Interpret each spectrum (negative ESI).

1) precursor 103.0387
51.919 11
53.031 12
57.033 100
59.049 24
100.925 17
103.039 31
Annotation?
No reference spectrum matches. No formula scored well. Losses from the precursor: CO2 to 59.049, CH2O2 to 57.033. Retention time: 15.3 min. CE 21.5.

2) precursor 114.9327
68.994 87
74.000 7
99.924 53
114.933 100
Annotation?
Reads as inorganic or metal-containing ion. This scan alone may not settle the call. (p = 0.78) The spectrum may be mixed. Retention time: 15.3 min. CE 21.5.

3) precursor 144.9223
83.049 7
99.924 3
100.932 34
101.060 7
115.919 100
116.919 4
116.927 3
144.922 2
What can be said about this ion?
Reads as inorganic or metal-containing ion. (p = 0.80). Retention time: 15.3 min. CE 21.5.

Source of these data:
Sample origin: Solanum lycopersicum
Mass spectrometer: Thermo Q Exactive Plus Orbitrap
Study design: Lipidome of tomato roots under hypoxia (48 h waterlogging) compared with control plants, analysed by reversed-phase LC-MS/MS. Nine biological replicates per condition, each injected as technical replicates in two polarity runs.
Sample: treatment: hypoxia (48 h waterlogging); extract: isopropanol/chloroform/methanol lipid extraction; strain: Moneymaker; method: C30 reversed phase, negative mode; material: roots
Project: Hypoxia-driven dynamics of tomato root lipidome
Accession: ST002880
